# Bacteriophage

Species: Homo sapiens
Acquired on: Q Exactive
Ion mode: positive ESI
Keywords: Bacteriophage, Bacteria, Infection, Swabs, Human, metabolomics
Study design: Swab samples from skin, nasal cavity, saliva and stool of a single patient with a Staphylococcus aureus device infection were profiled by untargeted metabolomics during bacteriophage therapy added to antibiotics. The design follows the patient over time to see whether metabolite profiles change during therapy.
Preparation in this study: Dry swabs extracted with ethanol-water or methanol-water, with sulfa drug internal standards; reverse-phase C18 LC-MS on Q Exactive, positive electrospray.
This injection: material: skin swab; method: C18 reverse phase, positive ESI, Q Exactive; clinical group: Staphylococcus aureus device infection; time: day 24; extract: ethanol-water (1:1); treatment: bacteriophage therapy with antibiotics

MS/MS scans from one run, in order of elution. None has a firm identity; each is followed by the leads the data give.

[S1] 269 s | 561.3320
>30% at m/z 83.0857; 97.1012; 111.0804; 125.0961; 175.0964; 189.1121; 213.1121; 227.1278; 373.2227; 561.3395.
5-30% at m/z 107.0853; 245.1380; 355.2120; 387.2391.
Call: Small ions: 125.0961 C8H13O+, 111.0804 C7H11O+, 107.0853 C8H11+, 97.1012 C7H13+, 83.0857 C6H11+.

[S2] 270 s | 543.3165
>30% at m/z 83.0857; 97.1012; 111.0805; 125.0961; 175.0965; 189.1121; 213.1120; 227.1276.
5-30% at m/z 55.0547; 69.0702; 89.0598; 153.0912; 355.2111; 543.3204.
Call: Best ion formula, uncertain: C28H47O10+. A better scan would help confirm this. (p = 0.86).
Fragment ions: 55.0547 C4H7+; 69.0702 C5H9+; 83.0857 C6H11+; 89.0598 C4H9O2+; 97.1012 C7H13+; 111.0805 C7H11O+; 125.0961 C8H13O+; 153.0912 C9H13O2+; 175.0965 C8H15O4+; 189.1121 C9H17O4+; 213.1120 C11H17O4+; 227.1276 C12H19O4+; 355.2111 C19H31O6+; 543.3204 C28H47O10+ precursor

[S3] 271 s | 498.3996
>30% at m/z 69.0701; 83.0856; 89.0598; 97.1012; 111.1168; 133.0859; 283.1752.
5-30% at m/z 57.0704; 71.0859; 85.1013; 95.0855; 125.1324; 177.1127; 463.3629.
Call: [M+NH4]+ of C25H52O8; a weak lead is CCCCCCCCCCCOCCOCCOCCOCCOCCOCCOCCO or something close to it. (p = 0.52).
Fragment ions: 57.0704 C4H9+; 69.0701 C5H9+; 71.0859 C5H11+; 83.0856 C6H11+; 85.1013 C6H13+; 89.0598 C4H9O2+; 95.0855 C7H11+; 97.1012 C7H13+; 111.1168 C8H15+; 125.1324 C9H17+; 133.0859 C6H13O3+; 177.1127 C8H17O4+; 283.1752 C12H27O7+; 463.3629 C25H51O7+
Chance of each structure for C25H52O8 [M+NH4]+: CCCCCCCCCCCC(O)COCCOCCOCCOCCOCCOCCO (in silico), p=10%; CCCCCCCCCCCOCCOCCOCCOCCOCCOCCOCCO, p=4%; something else, p=86%

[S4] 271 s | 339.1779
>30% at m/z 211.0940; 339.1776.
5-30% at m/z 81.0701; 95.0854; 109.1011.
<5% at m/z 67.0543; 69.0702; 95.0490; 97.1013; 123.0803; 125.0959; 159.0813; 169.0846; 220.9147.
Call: Best ion formula, uncertain: C16H28NaO6+. (p = 0.79).
Fragment ions: 81.0701 C6H9+; 95.0490 C6H7O+; 95.0854 C7H11+; 109.1011 C8H13+; 123.0803 C8H11O+; 125.0959 C8H13O+; 211.0940 C9H16NaO4+; 339.1776 C16H28NaO6+ precursor

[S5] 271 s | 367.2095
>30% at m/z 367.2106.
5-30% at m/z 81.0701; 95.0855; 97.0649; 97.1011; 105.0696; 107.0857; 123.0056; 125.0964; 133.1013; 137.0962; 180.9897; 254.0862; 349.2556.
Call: Small ions: 137.0962 C9H13O+, 133.1013 C10H13+, 125.0964 C8H13O+, 107.0857 C8H11+, 105.0696 C8H9+, 97.1011 C7H13+, 97.0649 C6H9O+, 95.0855 C7H11+, 81.0701 C6H9+.

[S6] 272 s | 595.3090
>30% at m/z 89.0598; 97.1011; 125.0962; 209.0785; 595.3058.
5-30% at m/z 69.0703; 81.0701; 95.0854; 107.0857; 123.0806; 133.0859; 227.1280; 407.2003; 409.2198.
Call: Small ions: 133.0859 C6H13O3+, 125.0962 C8H13O+, 123.0806 C8H11O+, 107.0857 C8H11+, 97.1011 C7H13+, 95.0854 C7H11+, 89.0598 C4H9O2+, 81.0701 C6H9+, 69.0703 C5H9+. Possible markers: 133.0859 (polyethylene glycol unit), 89.0598 (polyethylene glycol unit). Ranked ion formulas (unconfirmed): C29H48NaO11+ 0.21.

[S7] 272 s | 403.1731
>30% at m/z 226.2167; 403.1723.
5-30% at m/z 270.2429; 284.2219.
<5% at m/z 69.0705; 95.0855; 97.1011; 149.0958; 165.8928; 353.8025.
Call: Best ion formula, uncertain: C20H28NaO7+. A better scan would help confirm this.

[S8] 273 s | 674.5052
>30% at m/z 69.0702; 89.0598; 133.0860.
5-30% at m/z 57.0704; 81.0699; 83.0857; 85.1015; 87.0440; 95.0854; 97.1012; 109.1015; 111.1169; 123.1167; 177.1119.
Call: [M+NH4]+ of C33H68O12; a weak lead is CCCCCCCCCCCOCCOCCOCCOCCOCCOCCOCCOCCOCCOCCOCCO or something close to it. (p = 0.52).
Fragment ions: 57.0704 C4H9+; 69.0702 C5H9+; 81.0699 C6H9+; 83.0857 C6H11+; 85.1015 C6H13+; 87.0440 C4H7O2+; 89.0598 C4H9O2+; 95.0854 C7H11+; 97.1012 C7H13+; 109.1015 C8H13+; 111.1169 C8H15+; 123.1167 C9H15+; 133.0860 C6H13O3+; 177.1119 C8H17O4+

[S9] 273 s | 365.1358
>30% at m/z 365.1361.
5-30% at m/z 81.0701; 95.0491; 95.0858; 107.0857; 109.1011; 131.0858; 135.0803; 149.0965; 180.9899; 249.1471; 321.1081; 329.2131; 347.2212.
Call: Best ion formula, uncertain: C20H22NaO5+. A better scan would help confirm this. (p = 0.80).
Fragment ions: 81.0701 C6H9+; 95.0491 C6H7O+; 95.0858 C7H11+; 107.0857 C8H11+; 109.1011 C8H13+; 131.0858 C10H11+; 135.0803 C9H11O+; 149.0965 C10H13O+; 365.1361 C20H22NaO5+ precursor

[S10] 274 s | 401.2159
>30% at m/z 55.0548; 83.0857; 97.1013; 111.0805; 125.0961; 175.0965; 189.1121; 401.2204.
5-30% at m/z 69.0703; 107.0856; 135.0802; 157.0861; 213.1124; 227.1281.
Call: Best ion formula, uncertain: C20H33O8+. (p = 0.70).
Fragment ions: 55.0548 C4H7+; 69.0703 C5H9+; 83.0857 C6H11+; 97.1013 C7H13+; 107.0856 C8H11+; 111.0805 C7H11O+; 125.0961 C8H13O+; 135.0802 C9H11O+; 157.0861 C8H13O3+; 175.0965 C8H15O4+; 189.1121 C9H17O4+; 213.1124 C11H17O4+; 227.1281 C12H19O4+; 401.2204 C20H33O8+ precursor

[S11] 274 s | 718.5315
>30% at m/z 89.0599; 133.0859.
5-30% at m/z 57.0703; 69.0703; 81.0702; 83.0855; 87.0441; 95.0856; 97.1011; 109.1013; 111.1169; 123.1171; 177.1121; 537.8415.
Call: [M+NH4]+ of C35H72O13; a weak lead is CCCCCCCCCCCOCCOCCOCCOCCOCCOCCOCCOCCOCCOCCOCCOCCO or something close to it. (p = 0.52).
Fragment ions: 57.0703 C4H9+; 69.0703 C5H9+; 81.0702 C6H9+; 83.0855 C6H11+; 87.0441 C4H7O2+; 89.0599 C4H9O2+; 95.0856 C7H11+; 97.1011 C7H13+; 109.1013 C8H13+; 111.1169 C8H15+; 123.1171 C9H15+; 133.0859 C6H13O3+; 177.1121 C8H17O4+
Chance of each structure for C35H72O13 [M+NH4]+: CCCCCCCCCCCOCCOCCOCCOCCOCCOCCOCCOCCOCCOCCOCCOCCO, p=24%; something else, p=76%

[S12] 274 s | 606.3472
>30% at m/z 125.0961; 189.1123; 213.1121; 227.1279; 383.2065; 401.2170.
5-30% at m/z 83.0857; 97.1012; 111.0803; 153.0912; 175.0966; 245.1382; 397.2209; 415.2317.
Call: Best ion formula, uncertain: C29H52NO12+.
Fragment ions: 83.0857 C6H11+; 97.1012 C7H13+; 111.0803 C7H11O+; 125.0961 C8H13O+; 153.0912 C9H13O2+; 175.0966 C8H15O4+; 189.1123 C9H17O4+; 213.1121 C11H17O4+; 227.1279 C12H19O4+; 245.1382 C12H21O5+; 383.2065 C20H31O7+; 397.2209 C21H33O7+; 401.2170 C20H33O8+; 415.2317 C21H35O8+

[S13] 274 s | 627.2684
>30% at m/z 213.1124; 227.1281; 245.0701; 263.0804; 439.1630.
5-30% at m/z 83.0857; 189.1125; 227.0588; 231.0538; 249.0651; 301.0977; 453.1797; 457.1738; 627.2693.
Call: Small ions: 83.0857 C6H11+.

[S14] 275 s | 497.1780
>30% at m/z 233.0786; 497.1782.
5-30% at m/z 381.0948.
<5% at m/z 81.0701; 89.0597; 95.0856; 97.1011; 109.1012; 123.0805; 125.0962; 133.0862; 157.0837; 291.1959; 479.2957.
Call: Best ion formula, uncertain: C25H30NaO9+. (p = 0.68).
Fragment ions: 81.0701 C6H9+; 89.0597 C4H9O2+; 95.0856 C7H11+; 97.1011 C7H13+; 109.1012 C8H13+; 123.0805 C8H11O+; 125.0962 C8H13O+; 133.0862 C6H13O3+; 157.0837 C6H14NaO3+; 233.0786 C11H14NaO4+; 291.1959 C18H27O3+; 381.0948 C19H18NaO7+; 497.1782 C25H30NaO9+ precursor

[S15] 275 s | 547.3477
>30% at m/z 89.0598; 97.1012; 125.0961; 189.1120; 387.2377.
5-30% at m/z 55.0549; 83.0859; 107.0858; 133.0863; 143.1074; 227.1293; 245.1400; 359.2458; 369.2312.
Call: Best ion formula, uncertain: C28H51O10+.
Fragment ions: 55.0549 C4H7+; 83.0859 C6H11+; 89.0598 C4H9O2+; 97.1012 C7H13+; 107.0858 C8H11+; 125.0961 C8H13O+; 133.0863 C6H13O3+; 143.1074 C8H15O2+; 189.1120 C9H17O4+; 387.2377 C20H35O7+

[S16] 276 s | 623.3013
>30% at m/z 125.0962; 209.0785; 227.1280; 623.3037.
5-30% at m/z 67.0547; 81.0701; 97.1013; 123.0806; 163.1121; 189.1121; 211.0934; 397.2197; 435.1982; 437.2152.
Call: Best ion formula, uncertain: C30H48NaO12+. (p = 0.58).
Fragment ions: 67.0547 C5H7+; 81.0701 C6H9+; 97.1013 C7H13+; 123.0806 C8H11O+; 125.0962 C8H13O+; 163.1121 C11H15O+; 189.1121 C9H17O4+; 209.0785 C9H14NaO4+; 211.0934 C9H16NaO4+; 227.1280 C12H19O4+; 397.2197 C19H34NaO7+; 435.1982 C21H32NaO8+; 437.2152 C21H34NaO8+; 623.3037 C30H48NaO12+ precursor

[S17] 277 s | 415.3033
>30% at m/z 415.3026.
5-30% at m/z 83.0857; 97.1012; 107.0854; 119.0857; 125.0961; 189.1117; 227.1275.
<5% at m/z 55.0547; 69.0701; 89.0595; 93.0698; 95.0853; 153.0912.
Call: Small ions: 153.0912 C9H13O2+, 125.0961 C8H13O+, 119.0857 C9H11+, 107.0854 C8H11+, 97.1012 C7H13+, 95.0853 C7H11+, 93.0698 C7H9+, 89.0595 C4H9O2+, 83.0857 C6H11+, 69.0701 C5H9+, 55.0547 C4H7+. Possible markers: 89.0595 (polyethylene glycol unit).

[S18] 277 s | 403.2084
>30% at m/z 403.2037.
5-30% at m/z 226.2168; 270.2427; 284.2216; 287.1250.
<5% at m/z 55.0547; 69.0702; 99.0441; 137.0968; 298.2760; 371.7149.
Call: Ranked ion formulas (unconfirmed): C19H35N2O3S2+ 0.66. The first would be C19H34N2O3S2 as [M+H]+. Assuming C19H35N2O3S2+: assigned ions: 287.1250 C13H23N2OS2+, 284.2216 C16H30NO3+, 270.2427 C16H32NO2+, 226.2168 C14H28NO+, 137.0968 C9H13O+, 99.0441 C5H7O2+, 69.0702 C5H9+, 55.0547 C4H7+.

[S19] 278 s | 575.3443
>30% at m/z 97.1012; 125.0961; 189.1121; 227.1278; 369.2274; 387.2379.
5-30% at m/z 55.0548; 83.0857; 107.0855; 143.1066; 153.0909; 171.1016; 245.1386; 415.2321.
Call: Best ion formula, uncertain: C29H51O11+.
Fragment ions: 55.0548 C4H7+; 83.0857 C6H11+; 97.1012 C7H13+; 107.0855 C8H11+; 125.0961 C8H13O+; 143.1066 C8H15O2+; 153.0909 C9H13O2+; 171.1016 C9H15O3+; 189.1121 C9H17O4+; 227.1278 C12H19O4+; 245.1386 C12H21O5+; 369.2274 C20H33O6+; 387.2379 C20H35O7+; 415.2321 C21H35O8+

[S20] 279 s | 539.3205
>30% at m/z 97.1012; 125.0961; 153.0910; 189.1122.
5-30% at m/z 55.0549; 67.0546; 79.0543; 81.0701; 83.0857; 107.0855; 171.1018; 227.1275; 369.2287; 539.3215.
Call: Best ion formula, uncertain: C29H47O9+. Another ion of the same compound would help confirm this. (p = 0.77).
Fragment ions: 55.0549 C4H7+; 67.0546 C5H7+; 79.0543 C6H7+; 81.0701 C6H9+; 83.0857 C6H11+; 97.1012 C7H13+; 107.0855 C8H11+; 125.0961 C8H13O+; 153.0910 C9H13O2+; 171.1018 C9H15O3+; 189.1122 C9H17O4+; 227.1275 C12H19O4+; 539.3215 C29H47O9+ precursor

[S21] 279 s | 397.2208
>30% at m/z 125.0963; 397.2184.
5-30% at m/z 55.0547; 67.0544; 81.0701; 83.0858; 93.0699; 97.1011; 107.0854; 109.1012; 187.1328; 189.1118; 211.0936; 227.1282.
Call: Small ions: 125.0963 C8H13O+, 109.1012 C8H13+, 107.0854 C8H11+, 97.1011 C7H13+, 93.0699 C7H9+, 83.0858 C6H11+, 81.0701 C6H9+, 67.0544 C5H7+, 55.0547 C4H7+. Ranked ion formulas (unconfirmed): C21H33O7+ 0.34.

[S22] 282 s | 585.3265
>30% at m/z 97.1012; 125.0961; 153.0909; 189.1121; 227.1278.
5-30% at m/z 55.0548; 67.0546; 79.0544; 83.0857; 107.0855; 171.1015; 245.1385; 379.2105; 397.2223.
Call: Best ion formula, uncertain: C30H49O11+.
Fragment ions: 55.0548 C4H7+; 67.0546 C5H7+; 79.0544 C6H7+; 83.0857 C6H11+; 97.1012 C7H13+; 107.0855 C8H11+; 125.0961 C8H13O+; 153.0909 C9H13O2+; 171.1015 C9H15O3+; 189.1121 C9H17O4+; 227.1278 C12H19O4+; 245.1385 C12H21O5+; 379.2105 C21H31O6+; 397.2223 C21H33O7+

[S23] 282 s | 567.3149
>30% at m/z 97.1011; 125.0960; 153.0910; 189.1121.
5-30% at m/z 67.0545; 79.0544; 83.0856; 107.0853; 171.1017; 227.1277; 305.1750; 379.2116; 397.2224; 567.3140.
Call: Best ion formula, uncertain: C30H47O10+. Another ion of the same compound would help confirm this. (p = 0.76).
Fragment ions: 67.0545 C5H7+; 79.0544 C6H7+; 83.0856 C6H11+; 97.1011 C7H13+; 107.0853 C8H11+; 125.0960 C8H13O+; 153.0910 C9H13O2+; 171.1017 C9H15O3+; 189.1121 C9H17O4+; 227.1277 C12H19O4+; 305.1750 C18H25O4+; 379.2116 C21H31O6+; 397.2224 C21H33O7+; 567.3140 C30H47O10+ precursor

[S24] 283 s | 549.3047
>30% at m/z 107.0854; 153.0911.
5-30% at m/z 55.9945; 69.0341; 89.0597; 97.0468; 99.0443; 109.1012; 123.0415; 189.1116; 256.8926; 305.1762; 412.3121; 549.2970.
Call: Small ions: 153.0911 C9H13O2+, 109.1012 C8H13+, 107.0854 C8H11+, 99.0443 C5H7O2+, 89.0597 C4H9O2+. Possible markers: 89.0597 (polyethylene glycol unit).

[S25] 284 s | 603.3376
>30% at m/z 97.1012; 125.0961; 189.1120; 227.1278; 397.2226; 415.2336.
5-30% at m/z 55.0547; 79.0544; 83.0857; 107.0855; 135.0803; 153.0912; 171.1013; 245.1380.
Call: Best ion formula, uncertain: C30H51O12+.
Fragment ions: 55.0547 C4H7+; 79.0544 C6H7+; 83.0857 C6H11+; 97.1012 C7H13+; 107.0855 C8H11+; 125.0961 C8H13O+; 135.0803 C9H11O+; 153.0912 C9H13O2+; 171.1013 C9H15O3+; 189.1120 C9H17O4+; 227.1278 C12H19O4+; 245.1380 C12H21O5+; 397.2226 C21H33O7+; 415.2336 C21H35O8+

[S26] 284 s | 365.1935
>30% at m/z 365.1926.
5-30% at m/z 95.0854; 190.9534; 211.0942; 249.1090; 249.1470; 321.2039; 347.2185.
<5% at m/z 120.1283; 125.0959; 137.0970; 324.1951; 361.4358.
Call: Best ion formula, uncertain: C18H30NaO6+. (p = 0.80).
Fragment ions: 95.0854 C7H11+; 125.0959 C8H13O+; 137.0970 C9H13O+; 211.0942 C9H16NaO4+; 249.1090 C12H18NaO4+; 249.1470 C13H22NaO3+; 321.2039 C17H30NaO4+; 365.1926 C18H30NaO6+ precursor

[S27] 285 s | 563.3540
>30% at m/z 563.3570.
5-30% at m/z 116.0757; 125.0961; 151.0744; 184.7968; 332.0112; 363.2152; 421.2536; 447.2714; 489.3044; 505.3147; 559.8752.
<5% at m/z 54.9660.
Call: Best ion formula, uncertain: C30H52NaO8+. A better scan would help confirm this.

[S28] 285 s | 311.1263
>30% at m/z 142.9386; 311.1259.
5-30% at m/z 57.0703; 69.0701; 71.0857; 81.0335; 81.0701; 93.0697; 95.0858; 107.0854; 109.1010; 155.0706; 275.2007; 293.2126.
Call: Small ions: 155.0706 C8H11O3+, 109.1010 C8H13+, 107.0854 C8H11+, 95.0858 C7H11+, 93.0697 C7H9+, 81.0701 C6H9+, 81.0335 C5H5O+, 71.0857 C5H11+, 69.0701 C5H9+, 57.0703 C4H9+.

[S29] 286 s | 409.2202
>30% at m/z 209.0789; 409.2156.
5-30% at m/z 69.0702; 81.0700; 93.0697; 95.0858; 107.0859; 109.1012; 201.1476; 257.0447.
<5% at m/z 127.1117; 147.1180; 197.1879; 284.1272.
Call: Small ions: 127.1117 C8H15O+, 109.1012 C8H13+, 107.0859 C8H11+, 95.0858 C7H11+, 93.0697 C7H9+, 81.0700 C6H9+, 69.0702 C5H9+.
